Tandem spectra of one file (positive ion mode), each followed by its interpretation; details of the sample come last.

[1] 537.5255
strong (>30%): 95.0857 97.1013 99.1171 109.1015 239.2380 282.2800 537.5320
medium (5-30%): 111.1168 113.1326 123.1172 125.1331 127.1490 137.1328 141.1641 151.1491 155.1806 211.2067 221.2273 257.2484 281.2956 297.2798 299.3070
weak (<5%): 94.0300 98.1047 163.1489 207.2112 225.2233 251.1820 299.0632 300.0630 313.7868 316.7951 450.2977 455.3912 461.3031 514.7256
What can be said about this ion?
Formula candidates: C35H69O3+, score 0.71. The first would be C35H68O3 as [M+H]+. Assuming C35H69O3+: main product ions: 297.2798 C19H37O2+, 257.2484 C16H33O2+, 239.2380 C16H31O+, 221.2273 C16H29+, 211.2067 C14H27O+, 207.2112 C15H27+, 163.1489 C12H19+, 155.1806 C11H23+, 151.1491 C11H19+, 141.1641 C10H21+, 137.1328 C10H17+, 127.1490 C9H19+, 125.1331 C9H17+, 123.1172 C9H15+, 113.1326 C8H17+, 111.1168 C8H15+, 109.1015 C8H13+, 99.1171 C7H15+, 97.1013 C7H13+, 95.0857 C7H11+. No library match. RT 1716 s.

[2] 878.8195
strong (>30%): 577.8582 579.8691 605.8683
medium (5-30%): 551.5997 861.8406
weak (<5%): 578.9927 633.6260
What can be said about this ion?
Best ion formula, uncertain: C55H108NO6+. A better scan would help confirm this. Some main peaks are unassigned, so the spectrum may be mixed. RT 1719 s.

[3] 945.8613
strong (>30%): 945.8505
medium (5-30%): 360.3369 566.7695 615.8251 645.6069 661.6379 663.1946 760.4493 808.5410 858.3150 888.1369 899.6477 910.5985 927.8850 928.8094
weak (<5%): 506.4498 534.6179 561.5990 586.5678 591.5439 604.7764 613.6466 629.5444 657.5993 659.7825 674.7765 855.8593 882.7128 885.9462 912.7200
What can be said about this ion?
Best ion formula, uncertain: C59H113N2O6+. Another ion of the same compound would help confirm this. RT 1720 s.

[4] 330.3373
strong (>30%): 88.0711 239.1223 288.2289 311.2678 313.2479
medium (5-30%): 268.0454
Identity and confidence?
Best ion formula, uncertain: C20H44NO2+. Some main peaks are unassigned, so the spectrum may be mixed. RT 1721 s.

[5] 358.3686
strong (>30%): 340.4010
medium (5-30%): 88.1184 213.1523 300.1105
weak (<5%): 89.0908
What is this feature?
Ion formula C22H48NO2+; adduct and structure open. RT 1722 s.

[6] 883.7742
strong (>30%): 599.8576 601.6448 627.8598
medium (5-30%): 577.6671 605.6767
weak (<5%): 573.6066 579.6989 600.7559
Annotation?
Ion formula C55H104NaO6+; adduct and structure open. A better scan would help confirm this. Some main peaks are unassigned, so the spectrum may be mixed. RT 1722 s.

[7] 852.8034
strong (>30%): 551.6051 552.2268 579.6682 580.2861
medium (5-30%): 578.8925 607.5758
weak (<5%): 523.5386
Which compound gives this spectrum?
Best ion formula, uncertain: C53H106NO6+. RT 1723 s.

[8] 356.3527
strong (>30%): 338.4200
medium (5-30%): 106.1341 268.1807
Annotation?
Best ion formula, uncertain: C22H46NO2+. Some main peaks are unassigned, so the spectrum may be mixed. RT 1724 s.

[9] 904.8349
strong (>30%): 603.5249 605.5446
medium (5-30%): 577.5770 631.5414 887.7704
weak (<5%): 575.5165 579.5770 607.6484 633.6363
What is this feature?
Best ion formula, uncertain: C57H110NO6+. RT 1726 s.

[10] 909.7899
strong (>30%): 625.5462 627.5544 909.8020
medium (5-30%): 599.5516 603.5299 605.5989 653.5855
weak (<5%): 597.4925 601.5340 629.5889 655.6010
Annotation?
Ion formula C57H106NaO6+; adduct and structure open. A better scan would help confirm this. RT 1727 s.

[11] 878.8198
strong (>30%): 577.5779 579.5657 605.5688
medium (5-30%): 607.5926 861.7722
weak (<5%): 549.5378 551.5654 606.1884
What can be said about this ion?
Best ion formula, uncertain: C55H108NO6+. A better scan would help confirm this. RT 1728 s.

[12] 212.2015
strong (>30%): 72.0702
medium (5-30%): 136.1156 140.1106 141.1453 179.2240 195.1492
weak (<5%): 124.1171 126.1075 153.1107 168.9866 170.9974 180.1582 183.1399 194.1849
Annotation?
Best ion formula, uncertain: C13H26NO+. A better scan would help confirm this. Some main peaks are unassigned, so the spectrum may be mixed. RT 1728 s.

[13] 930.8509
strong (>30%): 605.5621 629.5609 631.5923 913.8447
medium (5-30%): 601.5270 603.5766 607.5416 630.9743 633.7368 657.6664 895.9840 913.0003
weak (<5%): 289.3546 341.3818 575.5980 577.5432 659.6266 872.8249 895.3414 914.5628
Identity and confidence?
Best ion formula, uncertain: C59H112NO6+. A better scan would help confirm this. RT 1729 s.

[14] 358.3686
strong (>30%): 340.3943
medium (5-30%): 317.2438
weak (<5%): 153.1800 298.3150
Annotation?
Ion formula C22H48NO2+; adduct and structure open. Some main peaks are unassigned, so the spectrum may be mixed. RT 1730 s.

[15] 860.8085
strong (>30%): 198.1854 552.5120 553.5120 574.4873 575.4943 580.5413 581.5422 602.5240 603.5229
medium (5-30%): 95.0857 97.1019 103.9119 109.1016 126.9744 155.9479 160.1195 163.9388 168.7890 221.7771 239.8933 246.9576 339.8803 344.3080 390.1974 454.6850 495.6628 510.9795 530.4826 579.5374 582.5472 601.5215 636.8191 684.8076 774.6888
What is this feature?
Best ion formula, uncertain: C55H106NO5+. RT 1731 s.

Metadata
Organism or sample type: Homo sapiens
Instrument: LTQ Orbitrap Velos
Preparation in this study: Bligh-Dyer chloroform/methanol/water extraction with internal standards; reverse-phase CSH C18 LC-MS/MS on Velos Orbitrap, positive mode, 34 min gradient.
Time: 48 h
Material: cells
Treatment: viral protein ORF3a plasmid
Strain: HEK293T
Study: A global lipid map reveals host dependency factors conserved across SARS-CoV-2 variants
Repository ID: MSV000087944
